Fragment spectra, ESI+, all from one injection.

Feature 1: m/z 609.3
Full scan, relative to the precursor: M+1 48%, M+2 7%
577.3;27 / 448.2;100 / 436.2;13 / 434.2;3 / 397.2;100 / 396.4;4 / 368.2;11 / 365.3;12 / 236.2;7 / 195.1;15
Tentative composition C33H41N2O9+. This spectrum alone may not be enough to confirm it. Estimated probability 0.68. Observed at 1226 s. Collision energy 35.
Structure candidates for C33H40N2O9 [M+H]+, most likely first: Reserpine, COC(=O)C1C2CC3c4[nH]c5cc(OC)ccc5c4CCN3CC2CC(OC(=O)c2cc(OC)c(OC)c(OC)c2)C1OC, p=0.51; Methoserpidine, COC(=O)C1C2CC3c4[nH]c5ccc(OC)cc5c4CCN3CC2CC(OC(=O)c2cc(OC)c(OC)c(OC)c2)C1OC, p=0.06; something else, p=0.43

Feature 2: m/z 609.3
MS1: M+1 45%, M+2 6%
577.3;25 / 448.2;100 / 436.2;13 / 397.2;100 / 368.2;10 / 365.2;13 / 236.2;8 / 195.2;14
Tentative composition C33H41N2O9+. This spectrum alone may not be enough to confirm it. Estimated probability 0.70. Observed at 1117 s. Collision energy 35.
Structure candidates for C33H40N2O9 [M+H]+, most likely first: Reserpine, COC(=O)C1C2CC3c4[nH]c5cc(OC)ccc5c4CCN3CC2CC(OC(=O)c2cc(OC)c(OC)c(OC)c2)C1OC, p=0.51; Methoserpidine, COC(=O)C1C2CC3c4[nH]c5ccc(OC)cc5c4CCN3CC2CC(OC(=O)c2cc(OC)c(OC)c(OC)c2)C1OC, p=0.06; something else, p=0.43

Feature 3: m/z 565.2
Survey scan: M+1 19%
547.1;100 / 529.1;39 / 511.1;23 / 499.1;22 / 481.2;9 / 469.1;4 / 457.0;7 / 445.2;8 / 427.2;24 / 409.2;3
Tentative composition C26H29O14+. This spectrum alone may not be enough to confirm it. Observed at 1637 s. Collision energy 35.

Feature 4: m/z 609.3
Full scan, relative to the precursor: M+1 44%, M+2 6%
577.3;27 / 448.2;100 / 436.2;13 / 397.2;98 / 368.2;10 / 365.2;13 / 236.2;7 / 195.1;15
Tentatively Reserpine, COC(=O)C1C2CC3c4[nH]c5cc(OC)ccc5c4CCN3CC2CC(OC(=O)c2cc(OC)c(OC)c(OC)c2)C1OC (C33H40N2O9, [M+H]+). This spectrum alone may not be enough to confirm it. Estimated probability 0.51. Observed at 1369 s. Collision energy 35.
Structure candidates for C33H40N2O9 [M+H]+, most likely first: Reserpine, COC(=O)C1C2CC3c4[nH]c5cc(OC)ccc5c4CCN3CC2CC(OC(=O)c2cc(OC)c(OC)c(OC)c2)C1OC, p=0.51; Methoserpidine, COC(=O)C1C2CC3c4[nH]c5ccc(OC)cc5c4CCN3CC2CC(OC(=O)c2cc(OC)c(OC)c(OC)c2)C1OC, p=0.07; something else, p=0.42

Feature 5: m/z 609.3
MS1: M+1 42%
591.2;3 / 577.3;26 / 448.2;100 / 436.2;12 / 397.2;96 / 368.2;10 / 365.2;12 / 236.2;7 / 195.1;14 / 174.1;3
Tentatively Reserpine, COC(=O)C1C2CC3c4[nH]c5cc(OC)ccc5c4CCN3CC2CC(OC(=O)c2cc(OC)c(OC)c(OC)c2)C1OC (C33H40N2O9, [M+H]+). This spectrum alone may not be enough to confirm it. Estimated probability 0.51. Observed at 976 s. Collision energy 35.
Structure candidates for C33H40N2O9 [M+H]+, most likely first: Reserpine, COC(=O)C1C2CC3c4[nH]c5cc(OC)ccc5c4CCN3CC2CC(OC(=O)c2cc(OC)c(OC)c(OC)c2)C1OC, p=0.51; Methoserpidine, COC(=O)C1C2CC3c4[nH]c5ccc(OC)cc5c4CCN3CC2CC(OC(=O)c2cc(OC)c(OC)c(OC)c2)C1OC, p=0.07; something else, p=0.42

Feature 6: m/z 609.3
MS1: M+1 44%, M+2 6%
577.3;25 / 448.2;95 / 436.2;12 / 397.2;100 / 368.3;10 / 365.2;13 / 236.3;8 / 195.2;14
Tentatively Reserpine, COC(=O)C1C2CC3c4[nH]c5cc(OC)ccc5c4CCN3CC2CC(OC(=O)c2cc(OC)c(OC)c(OC)c2)C1OC (C33H40N2O9, [M+H]+). This spectrum alone may not be enough to confirm it. Estimated probability 0.52. Observed at 783 s. Collision energy 35.
Structure candidates for C33H40N2O9 [M+H]+, most likely first: Reserpine, COC(=O)C1C2CC3c4[nH]c5cc(OC)ccc5c4CCN3CC2CC(OC(=O)c2cc(OC)c(OC)c(OC)c2)C1OC, p=0.52; Methoserpidine, COC(=O)C1C2CC3c4[nH]c5ccc(OC)cc5c4CCN3CC2CC(OC(=O)c2cc(OC)c(OC)c(OC)c2)C1OC, p=0.07; something else, p=0.41

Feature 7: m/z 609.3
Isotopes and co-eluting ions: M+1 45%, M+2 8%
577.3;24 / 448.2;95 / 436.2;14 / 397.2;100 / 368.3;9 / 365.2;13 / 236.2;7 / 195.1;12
Tentative composition C33H41N2O9+. This spectrum alone may not be enough to confirm it. Estimated probability 0.68. Observed at 1046 s. Collision energy 35.
Structure candidates for C33H40N2O9 [M+H]+, most likely first: Reserpine, COC(=O)C1C2CC3c4[nH]c5cc(OC)ccc5c4CCN3CC2CC(OC(=O)c2cc(OC)c(OC)c(OC)c2)C1OC, p=0.51; Methoserpidine, COC(=O)C1C2CC3c4[nH]c5ccc(OC)cc5c4CCN3CC2CC(OC(=O)c2cc(OC)c(OC)c(OC)c2)C1OC, p=0.06; something else, p=0.43

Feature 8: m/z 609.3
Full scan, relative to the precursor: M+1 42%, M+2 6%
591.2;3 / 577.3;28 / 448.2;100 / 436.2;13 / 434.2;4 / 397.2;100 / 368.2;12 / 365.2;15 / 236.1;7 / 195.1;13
Tentative composition C33H41N2O9+. This spectrum alone may not be enough to confirm it. Estimated probability 0.68. Observed at 923 s. Collision energy 35.
Structure candidates for C33H40N2O9 [M+H]+, most likely first: Reserpine, COC(=O)C1C2CC3c4[nH]c5cc(OC)ccc5c4CCN3CC2CC(OC(=O)c2cc(OC)c(OC)c(OC)c2)C1OC, p=0.51; Methoserpidine, COC(=O)C1C2CC3c4[nH]c5ccc(OC)cc5c4CCN3CC2CC(OC(=O)c2cc(OC)c(OC)c(OC)c2)C1OC, p=0.06; something else, p=0.43

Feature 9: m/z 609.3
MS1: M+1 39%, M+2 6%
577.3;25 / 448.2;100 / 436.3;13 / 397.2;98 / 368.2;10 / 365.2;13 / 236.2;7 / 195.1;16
Tentative composition C33H41N2O9+. This spectrum alone may not be enough to confirm it. Observed at 1623 s. Collision energy 35.

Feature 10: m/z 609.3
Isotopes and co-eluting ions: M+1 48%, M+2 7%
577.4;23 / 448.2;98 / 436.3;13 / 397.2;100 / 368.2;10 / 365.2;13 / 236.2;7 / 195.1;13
Tentatively Reserpine, COC(=O)C1C2CC3c4[nH]c5cc(OC)ccc5c4CCN3CC2CC(OC(=O)c2cc(OC)c(OC)c(OC)c2)C1OC or a related isomer (C33H40N2O9, [M+H]+). This spectrum alone may not be enough to confirm it. Estimated probability 0.54. Observed at 877 s. Collision energy 35.
Structure candidates for C33H40N2O9 [M+H]+, most likely first: Reserpine, COC(=O)C1C2CC3c4[nH]c5cc(OC)ccc5c4CCN3CC2CC(OC(=O)c2cc(OC)c(OC)c(OC)c2)C1OC, p=0.50; Methoserpidine, COC(=O)C1C2CC3c4[nH]c5ccc(OC)cc5c4CCN3CC2CC(OC(=O)c2cc(OC)c(OC)c(OC)c2)C1OC, p=0.06; something else, p=0.44

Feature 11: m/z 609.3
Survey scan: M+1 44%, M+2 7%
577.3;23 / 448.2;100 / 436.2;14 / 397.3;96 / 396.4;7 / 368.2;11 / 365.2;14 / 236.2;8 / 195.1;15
Tentative composition C33H41N2O9+. This spectrum alone may not be enough to confirm it. Estimated probability 0.68. Observed at 756 s. Collision energy 35.
Structure candidates for C33H40N2O9 [M+H]+, most likely first: Reserpine, COC(=O)C1C2CC3c4[nH]c5cc(OC)ccc5c4CCN3CC2CC(OC(=O)c2cc(OC)c(OC)c(OC)c2)C1OC, p=0.51; Methoserpidine, COC(=O)C1C2CC3c4[nH]c5ccc(OC)cc5c4CCN3CC2CC(OC(=O)c2cc(OC)c(OC)c(OC)c2)C1OC, p=0.06; something else, p=0.43

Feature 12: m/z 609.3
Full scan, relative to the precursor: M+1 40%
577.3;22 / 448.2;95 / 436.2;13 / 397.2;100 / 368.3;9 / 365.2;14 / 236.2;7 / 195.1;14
Tentatively Reserpine, COC(=O)C1C2CC3c4[nH]c5cc(OC)ccc5c4CCN3CC2CC(OC(=O)c2cc(OC)c(OC)c(OC)c2)C1OC (C33H40N2O9, [M+H]+). This spectrum alone may not be enough to confirm it. Estimated probability 0.52. Observed at 840 s. Collision energy 35.
Structure candidates for C33H40N2O9 [M+H]+, most likely first: Reserpine, COC(=O)C1C2CC3c4[nH]c5cc(OC)ccc5c4CCN3CC2CC(OC(=O)c2cc(OC)c(OC)c(OC)c2)C1OC, p=0.52; Methoserpidine, COC(=O)C1C2CC3c4[nH]c5ccc(OC)cc5c4CCN3CC2CC(OC(=O)c2cc(OC)c(OC)c(OC)c2)C1OC, p=0.07; something else, p=0.41

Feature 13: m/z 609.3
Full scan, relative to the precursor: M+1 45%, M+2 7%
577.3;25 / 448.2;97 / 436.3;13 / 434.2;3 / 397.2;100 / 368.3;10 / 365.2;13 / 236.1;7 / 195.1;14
Tentative composition C33H41N2O9+. This spectrum alone may not be enough to confirm it. Estimated probability 0.70. Observed at 1265 s. Collision energy 35.
Structure candidates for C33H40N2O9 [M+H]+, most likely first: Reserpine, COC(=O)C1C2CC3c4[nH]c5cc(OC)ccc5c4CCN3CC2CC(OC(=O)c2cc(OC)c(OC)c(OC)c2)C1OC, p=0.51; Methoserpidine, COC(=O)C1C2CC3c4[nH]c5ccc(OC)cc5c4CCN3CC2CC(OC(=O)c2cc(OC)c(OC)c(OC)c2)C1OC, p=0.06; something else, p=0.43

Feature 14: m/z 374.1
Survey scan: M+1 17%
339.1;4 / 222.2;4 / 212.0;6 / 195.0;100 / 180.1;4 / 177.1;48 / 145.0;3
Tentative composition C16H24NO9+. This spectrum alone may not be enough to confirm it. Estimated probability 0.63. Observed at 1487 s. Collision energy 35.
Structure candidates for C16H20O9 [M+NH4]+, most likely first: O=C(O)CC(=O)OCC1OC(OCc2ccccc2)C(O)C(O)C1O, p=0.26; something else, p=0.74

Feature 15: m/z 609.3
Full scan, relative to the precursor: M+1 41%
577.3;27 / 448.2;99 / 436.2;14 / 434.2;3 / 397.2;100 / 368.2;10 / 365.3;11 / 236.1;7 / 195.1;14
Tentatively Reserpine, COC(=O)C1C2CC3c4[nH]c5cc(OC)ccc5c4CCN3CC2CC(OC(=O)c2cc(OC)c(OC)c(OC)c2)C1OC (C33H40N2O9, [M+H]+). This spectrum alone may not be enough to confirm it. Estimated probability 0.53. Observed at 1405 s. Collision energy 35.
Structure candidates for C33H40N2O9 [M+H]+, most likely first: Reserpine, COC(=O)C1C2CC3c4[nH]c5cc(OC)ccc5c4CCN3CC2CC(OC(=O)c2cc(OC)c(OC)c(OC)c2)C1OC, p=0.53; Methoserpidine, COC(=O)C1C2CC3c4[nH]c5ccc(OC)cc5c4CCN3CC2CC(OC(=O)c2cc(OC)c(OC)c(OC)c2)C1OC, p=0.07; something else, p=0.40

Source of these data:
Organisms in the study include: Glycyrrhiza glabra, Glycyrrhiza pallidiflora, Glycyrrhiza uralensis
MS platform: LTQ-FT (Thermo Fisher Scientific)
Run details: isolate: KDRI2022_SE34_GU0001; organism: Glycyrrhiza uralensis; tissue: leaf
Dataset: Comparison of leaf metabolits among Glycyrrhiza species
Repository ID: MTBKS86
